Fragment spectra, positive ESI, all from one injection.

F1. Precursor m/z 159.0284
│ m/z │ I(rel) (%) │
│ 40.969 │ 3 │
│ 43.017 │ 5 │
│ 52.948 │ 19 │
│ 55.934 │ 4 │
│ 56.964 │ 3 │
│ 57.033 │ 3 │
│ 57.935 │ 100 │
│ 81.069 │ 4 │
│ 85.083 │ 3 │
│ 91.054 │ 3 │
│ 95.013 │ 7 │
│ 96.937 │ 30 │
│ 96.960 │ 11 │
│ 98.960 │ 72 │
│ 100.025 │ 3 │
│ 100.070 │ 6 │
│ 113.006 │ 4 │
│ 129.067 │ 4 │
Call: Likely inorganic or metal-containing ion.

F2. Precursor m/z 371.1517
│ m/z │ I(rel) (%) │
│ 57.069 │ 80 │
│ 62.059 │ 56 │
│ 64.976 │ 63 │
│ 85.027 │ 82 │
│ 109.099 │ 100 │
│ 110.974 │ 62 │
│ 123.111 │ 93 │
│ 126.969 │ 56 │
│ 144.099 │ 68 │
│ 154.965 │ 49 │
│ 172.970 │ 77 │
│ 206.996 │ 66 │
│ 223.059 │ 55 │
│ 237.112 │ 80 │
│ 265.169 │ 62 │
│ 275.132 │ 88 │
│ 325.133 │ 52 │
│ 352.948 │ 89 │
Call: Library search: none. No formula scored well. Low-mass fragments fit 62.059 C2H8NO+, 57.069 C4H9+.

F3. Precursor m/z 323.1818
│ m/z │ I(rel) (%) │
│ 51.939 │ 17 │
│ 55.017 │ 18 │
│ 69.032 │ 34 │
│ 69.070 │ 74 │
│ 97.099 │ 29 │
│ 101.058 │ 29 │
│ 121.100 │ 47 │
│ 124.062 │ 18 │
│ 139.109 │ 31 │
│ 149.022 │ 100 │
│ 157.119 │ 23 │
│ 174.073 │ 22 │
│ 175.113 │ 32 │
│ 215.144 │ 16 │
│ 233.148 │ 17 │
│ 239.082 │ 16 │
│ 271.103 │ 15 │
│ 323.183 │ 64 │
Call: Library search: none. No formula scored well. Low-mass fragments fit 69.070 C5H9+, 55.017 C3H3O+.

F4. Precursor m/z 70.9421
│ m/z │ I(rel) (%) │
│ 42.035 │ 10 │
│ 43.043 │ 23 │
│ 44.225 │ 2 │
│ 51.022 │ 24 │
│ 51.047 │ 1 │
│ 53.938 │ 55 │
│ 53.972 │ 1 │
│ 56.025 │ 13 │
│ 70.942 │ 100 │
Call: Likely inorganic or metal-containing ion. A better scan would help confirm this.

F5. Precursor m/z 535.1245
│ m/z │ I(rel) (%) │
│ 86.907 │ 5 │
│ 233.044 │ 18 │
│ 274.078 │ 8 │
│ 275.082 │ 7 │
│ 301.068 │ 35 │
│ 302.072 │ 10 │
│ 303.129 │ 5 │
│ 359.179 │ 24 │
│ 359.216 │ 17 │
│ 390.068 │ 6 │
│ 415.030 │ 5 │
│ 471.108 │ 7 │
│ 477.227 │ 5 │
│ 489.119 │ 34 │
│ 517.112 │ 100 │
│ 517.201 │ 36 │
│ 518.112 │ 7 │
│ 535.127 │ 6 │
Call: Best ion formula, uncertain: C28H23O11+.
Assigned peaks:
  233.044 = C12H9O5+
  301.068 = C16H13O6+
  415.030 = C19H11O11+
  471.108 = C27H19O8+ loss of CH2O2 + H2O
  489.119 = C27H21O9+ loss of CH2O2
  517.112 = C28H21O10+ loss of H2O
  535.127 = C28H23O11+ (precursor)

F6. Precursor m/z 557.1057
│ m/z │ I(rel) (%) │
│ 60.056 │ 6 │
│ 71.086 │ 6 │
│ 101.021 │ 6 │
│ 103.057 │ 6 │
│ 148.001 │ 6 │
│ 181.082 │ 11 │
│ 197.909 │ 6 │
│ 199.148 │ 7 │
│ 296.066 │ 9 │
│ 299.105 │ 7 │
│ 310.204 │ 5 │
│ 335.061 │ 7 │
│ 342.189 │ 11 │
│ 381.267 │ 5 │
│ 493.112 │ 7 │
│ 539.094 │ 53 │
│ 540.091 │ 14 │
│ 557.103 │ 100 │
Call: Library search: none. No formula scored well. Neutral losses: H2O to 539.094. Low-mass fragments fit 71.086 C5H11+.

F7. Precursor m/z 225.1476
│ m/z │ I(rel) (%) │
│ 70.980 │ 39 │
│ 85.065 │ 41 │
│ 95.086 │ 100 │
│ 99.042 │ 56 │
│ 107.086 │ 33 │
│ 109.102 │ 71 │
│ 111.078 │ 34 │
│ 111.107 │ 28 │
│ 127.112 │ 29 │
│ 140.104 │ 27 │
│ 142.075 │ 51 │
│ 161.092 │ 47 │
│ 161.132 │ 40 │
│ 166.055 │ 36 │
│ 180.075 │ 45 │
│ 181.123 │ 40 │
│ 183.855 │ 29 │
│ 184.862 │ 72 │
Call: Best ion formula, uncertain: C13H21O3+. Some main peaks are unassigned, so the spectrum may be mixed.

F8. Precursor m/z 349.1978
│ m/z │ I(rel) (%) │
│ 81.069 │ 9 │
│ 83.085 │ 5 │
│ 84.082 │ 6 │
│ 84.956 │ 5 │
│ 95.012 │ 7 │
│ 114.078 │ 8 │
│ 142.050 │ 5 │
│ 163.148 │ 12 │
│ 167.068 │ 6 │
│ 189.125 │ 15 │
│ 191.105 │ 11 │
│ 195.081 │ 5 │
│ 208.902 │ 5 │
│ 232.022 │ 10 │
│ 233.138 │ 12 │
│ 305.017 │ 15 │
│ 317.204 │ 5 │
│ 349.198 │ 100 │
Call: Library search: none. No formula scored well. Low-mass fragments fit 163.148 C12H19+, 142.050 C6H8NO3+, 95.012 C5H3O2+, 83.085 C6H11+.

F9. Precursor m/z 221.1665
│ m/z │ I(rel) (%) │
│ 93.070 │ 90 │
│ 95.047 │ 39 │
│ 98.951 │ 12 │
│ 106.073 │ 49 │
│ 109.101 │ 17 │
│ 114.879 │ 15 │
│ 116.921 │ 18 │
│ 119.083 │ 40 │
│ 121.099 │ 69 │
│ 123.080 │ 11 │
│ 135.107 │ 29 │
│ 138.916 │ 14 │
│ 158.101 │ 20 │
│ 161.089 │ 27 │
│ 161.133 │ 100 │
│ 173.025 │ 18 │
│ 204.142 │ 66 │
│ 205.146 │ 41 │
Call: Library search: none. No formula scored well. Low-mass fragments fit 161.133 C12H17+, 109.101 C8H13+, 93.070 C7H9+.

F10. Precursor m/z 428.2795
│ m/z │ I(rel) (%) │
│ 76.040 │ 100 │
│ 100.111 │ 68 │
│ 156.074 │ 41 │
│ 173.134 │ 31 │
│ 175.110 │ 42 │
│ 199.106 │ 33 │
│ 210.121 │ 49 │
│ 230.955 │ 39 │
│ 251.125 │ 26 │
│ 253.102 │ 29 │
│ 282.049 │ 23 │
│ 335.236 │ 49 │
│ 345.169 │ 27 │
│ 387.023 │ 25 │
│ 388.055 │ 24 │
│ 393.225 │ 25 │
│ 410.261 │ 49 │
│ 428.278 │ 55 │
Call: Best ion formula, uncertain: C26H38NO4+. Some main peaks are unassigned, so the spectrum may be mixed.

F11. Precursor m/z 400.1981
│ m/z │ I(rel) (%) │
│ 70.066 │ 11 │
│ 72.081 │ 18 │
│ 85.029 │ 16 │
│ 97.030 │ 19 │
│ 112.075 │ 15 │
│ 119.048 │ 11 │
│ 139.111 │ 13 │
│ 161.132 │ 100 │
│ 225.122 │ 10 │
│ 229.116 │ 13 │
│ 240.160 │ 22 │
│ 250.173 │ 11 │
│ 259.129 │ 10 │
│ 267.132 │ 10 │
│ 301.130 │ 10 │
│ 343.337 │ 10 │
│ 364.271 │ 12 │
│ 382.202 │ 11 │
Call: Best ion formula, uncertain: C19H30NO8+.
Assigned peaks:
  85.029 = C4H5O2+
  119.048 = C8H7O+
  139.111 = C9H15O+
  161.132 = C12H17+
  240.160 = C13H22NO3+

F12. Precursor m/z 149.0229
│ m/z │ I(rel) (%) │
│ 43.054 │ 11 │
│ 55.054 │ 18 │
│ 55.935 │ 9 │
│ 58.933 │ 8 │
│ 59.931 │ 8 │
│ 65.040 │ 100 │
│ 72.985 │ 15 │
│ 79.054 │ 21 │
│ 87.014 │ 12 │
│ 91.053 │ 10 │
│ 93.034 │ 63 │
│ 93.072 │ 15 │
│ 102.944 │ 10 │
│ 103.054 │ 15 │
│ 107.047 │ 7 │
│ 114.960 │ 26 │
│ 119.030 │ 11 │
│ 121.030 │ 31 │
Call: Composition C8H5O3+; not identified further.

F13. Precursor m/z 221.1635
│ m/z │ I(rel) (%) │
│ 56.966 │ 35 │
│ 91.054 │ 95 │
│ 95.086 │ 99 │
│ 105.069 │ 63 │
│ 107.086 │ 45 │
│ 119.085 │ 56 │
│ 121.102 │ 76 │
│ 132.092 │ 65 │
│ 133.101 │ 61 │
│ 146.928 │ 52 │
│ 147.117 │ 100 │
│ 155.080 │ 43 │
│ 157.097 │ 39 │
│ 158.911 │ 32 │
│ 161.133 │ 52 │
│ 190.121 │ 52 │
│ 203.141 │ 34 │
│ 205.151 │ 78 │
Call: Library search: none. Formula candidates: C13H21N2O+ (59% of fragment height). Neutral losses: CH5N to 190.121. Low-mass fragments fit 147.117 C11H15+, 133.101 C10H13+, 107.086 C8H11+, 105.069 C8H9+, 95.086 C7H11+, 91.054 C7H7+. Often a marker: 91.054 (benzyl or tropylium); isomers are possible.

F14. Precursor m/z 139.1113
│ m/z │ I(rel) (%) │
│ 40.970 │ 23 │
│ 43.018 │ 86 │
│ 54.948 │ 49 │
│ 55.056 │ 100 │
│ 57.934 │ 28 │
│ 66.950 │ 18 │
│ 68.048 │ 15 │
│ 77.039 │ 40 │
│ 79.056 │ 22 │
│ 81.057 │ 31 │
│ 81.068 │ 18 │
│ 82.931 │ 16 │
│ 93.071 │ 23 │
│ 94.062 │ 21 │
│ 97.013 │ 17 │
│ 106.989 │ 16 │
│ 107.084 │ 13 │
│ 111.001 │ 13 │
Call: Composition C9H15O+; not identified further.

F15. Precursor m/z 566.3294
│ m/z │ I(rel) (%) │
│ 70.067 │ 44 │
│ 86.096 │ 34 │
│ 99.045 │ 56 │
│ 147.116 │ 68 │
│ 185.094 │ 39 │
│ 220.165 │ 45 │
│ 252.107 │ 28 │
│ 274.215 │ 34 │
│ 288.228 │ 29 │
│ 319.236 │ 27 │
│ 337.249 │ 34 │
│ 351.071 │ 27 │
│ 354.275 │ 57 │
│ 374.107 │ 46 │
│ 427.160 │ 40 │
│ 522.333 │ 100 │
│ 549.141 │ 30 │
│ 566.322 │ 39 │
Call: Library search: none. No formula scored well. Low-mass fragments fit 99.045 C5H7O2+, 86.096 C5H12N+. Often a marker: 86.096 (leucine or isoleucine immonium); isomers are possible.

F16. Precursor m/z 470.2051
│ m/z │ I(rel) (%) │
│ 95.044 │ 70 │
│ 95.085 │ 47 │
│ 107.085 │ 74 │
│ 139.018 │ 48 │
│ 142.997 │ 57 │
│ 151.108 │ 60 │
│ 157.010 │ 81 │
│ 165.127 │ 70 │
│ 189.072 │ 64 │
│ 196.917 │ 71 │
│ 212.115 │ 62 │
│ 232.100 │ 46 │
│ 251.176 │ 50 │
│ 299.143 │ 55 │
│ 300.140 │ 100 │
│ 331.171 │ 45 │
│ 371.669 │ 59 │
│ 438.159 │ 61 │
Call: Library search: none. No formula scored well. Low-mass fragments fit 142.997 C5H3O5+, 95.085 C7H11+.

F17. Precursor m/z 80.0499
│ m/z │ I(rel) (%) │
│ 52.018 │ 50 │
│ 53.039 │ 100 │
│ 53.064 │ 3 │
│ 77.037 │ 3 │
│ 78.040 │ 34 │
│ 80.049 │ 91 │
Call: Tentatively Pyridine, c1ccncc1 or a related isomer (C5H5N, [M+H]+).
Ranked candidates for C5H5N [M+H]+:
  Pyridine, c1ccncc1: 0.36
  2-ethenylazete, C=CC1=CC=N1: 0.09
  azafulvene, C=C1C=CC=N1: 0.05
  other: 0.50
Assigned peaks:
  52.018 = C3H2N+ loss of C2H4
  53.039 = C4H5+ loss of HCN
  80.049 = C5H6N+ (precursor)

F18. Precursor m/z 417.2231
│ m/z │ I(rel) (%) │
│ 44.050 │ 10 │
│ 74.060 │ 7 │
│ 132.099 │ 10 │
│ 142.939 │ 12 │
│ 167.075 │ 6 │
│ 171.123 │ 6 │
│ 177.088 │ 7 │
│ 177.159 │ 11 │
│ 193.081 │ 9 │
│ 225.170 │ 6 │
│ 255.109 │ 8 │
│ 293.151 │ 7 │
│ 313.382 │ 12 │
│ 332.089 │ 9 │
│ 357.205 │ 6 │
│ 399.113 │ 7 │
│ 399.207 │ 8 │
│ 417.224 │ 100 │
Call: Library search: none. No formula scored well. Low-mass fragments fit 74.060 C3H8NO+, 44.050 C2H6N+.

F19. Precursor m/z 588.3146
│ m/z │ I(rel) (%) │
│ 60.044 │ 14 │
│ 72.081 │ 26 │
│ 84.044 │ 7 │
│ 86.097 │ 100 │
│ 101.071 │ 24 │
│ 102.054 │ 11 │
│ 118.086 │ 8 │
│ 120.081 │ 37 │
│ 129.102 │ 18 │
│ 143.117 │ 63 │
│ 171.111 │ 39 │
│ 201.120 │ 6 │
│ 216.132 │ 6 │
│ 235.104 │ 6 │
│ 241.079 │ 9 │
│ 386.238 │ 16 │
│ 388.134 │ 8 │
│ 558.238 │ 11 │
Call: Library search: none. No formula scored well. Low-mass fragments fit 120.081 C8H10N+, 118.086 C5H12NO2+, 102.054 C4H8NO2+, 101.071 C4H9N2O+, 86.097 C5H12N+, 84.044 C4H6NO+, 72.081 C4H10N+, 60.044 C2H6NO+. Often a marker: 120.081 (phenylalanine immonium), 86.097 (leucine or isoleucine immonium); isomers are possible.

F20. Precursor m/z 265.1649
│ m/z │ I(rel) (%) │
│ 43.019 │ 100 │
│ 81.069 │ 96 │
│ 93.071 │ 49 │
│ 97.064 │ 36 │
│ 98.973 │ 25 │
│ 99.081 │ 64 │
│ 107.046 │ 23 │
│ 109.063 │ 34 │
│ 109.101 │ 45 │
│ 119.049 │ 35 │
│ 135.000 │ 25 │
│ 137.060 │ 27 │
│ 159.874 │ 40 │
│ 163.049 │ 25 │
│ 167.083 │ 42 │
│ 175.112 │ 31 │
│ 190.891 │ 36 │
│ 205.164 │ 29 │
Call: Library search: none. No formula scored well. Low-mass fragments fit 99.081 C6H11O+.

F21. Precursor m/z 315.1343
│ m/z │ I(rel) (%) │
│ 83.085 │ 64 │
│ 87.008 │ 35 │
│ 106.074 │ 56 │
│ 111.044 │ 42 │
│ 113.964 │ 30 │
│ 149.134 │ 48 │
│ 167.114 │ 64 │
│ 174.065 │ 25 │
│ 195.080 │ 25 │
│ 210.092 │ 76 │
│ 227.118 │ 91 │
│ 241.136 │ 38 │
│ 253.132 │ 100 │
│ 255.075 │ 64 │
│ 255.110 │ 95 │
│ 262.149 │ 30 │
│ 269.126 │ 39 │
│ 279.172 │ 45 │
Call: Ion C17H19N2O4+, likely [M+H]+ of C17H18N2O4; structure open.

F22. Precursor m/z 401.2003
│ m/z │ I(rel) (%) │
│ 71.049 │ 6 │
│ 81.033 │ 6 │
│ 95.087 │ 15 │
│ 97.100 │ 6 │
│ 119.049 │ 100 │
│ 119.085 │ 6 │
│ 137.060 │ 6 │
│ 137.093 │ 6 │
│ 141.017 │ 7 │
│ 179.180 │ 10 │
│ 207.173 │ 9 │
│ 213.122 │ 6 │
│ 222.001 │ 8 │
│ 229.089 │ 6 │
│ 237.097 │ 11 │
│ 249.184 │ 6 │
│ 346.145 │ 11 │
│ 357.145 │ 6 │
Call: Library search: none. No formula scored well. Low-mass fragments fit 119.085 C9H11+, 97.100 C7H13+, 95.087 C7H11+.

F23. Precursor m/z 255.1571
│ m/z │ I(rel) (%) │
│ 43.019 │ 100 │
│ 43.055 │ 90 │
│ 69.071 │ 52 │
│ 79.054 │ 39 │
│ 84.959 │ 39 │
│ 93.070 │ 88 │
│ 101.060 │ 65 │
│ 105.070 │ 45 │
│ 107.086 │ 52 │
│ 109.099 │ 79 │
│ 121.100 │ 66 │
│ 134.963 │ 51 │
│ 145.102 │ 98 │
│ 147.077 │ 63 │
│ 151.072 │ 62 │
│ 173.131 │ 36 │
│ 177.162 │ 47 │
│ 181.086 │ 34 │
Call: Best ion formula, uncertain: C14H23O4+. The call may need more than this one scan.

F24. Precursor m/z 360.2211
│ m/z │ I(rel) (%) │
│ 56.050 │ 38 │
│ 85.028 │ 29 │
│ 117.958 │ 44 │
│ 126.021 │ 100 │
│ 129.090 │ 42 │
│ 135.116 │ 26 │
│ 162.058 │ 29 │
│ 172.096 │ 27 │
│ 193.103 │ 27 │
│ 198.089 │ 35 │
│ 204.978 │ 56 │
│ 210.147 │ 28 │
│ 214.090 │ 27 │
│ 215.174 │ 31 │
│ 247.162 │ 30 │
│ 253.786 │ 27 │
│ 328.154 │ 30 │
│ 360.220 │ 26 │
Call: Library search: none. No formula scored well. Low-mass fragments fit 135.116 C10H15+, 85.028 C4H5O2+, 56.050 C3H6N+.

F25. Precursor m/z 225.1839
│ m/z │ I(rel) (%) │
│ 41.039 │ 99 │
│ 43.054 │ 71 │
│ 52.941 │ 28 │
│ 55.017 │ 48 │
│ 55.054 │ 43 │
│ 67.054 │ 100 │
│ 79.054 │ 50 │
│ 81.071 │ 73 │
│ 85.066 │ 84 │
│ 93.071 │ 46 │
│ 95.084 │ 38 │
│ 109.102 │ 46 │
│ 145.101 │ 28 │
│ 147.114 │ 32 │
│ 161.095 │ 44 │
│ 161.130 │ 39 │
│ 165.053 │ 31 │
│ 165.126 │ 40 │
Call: Best ion formula, uncertain: C14H25O2+.
Assigned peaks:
  41.039 = C3H5+
  43.054 = C3H7+
  55.017 = C3H3O+
  55.054 = C4H7+
  67.054 = C5H7+
  79.054 = C6H7+
  85.066 = C5H9O+
  93.071 = C7H9+
  95.084 = C7H11+
  145.101 = C11H13+ loss of C3H12O2
  165.126 = C11H17O+ loss of C3H8O

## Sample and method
Organism or sample type: Homo sapiens
Mass spectrometer: 6545 Q-TOF LC/MS
Study: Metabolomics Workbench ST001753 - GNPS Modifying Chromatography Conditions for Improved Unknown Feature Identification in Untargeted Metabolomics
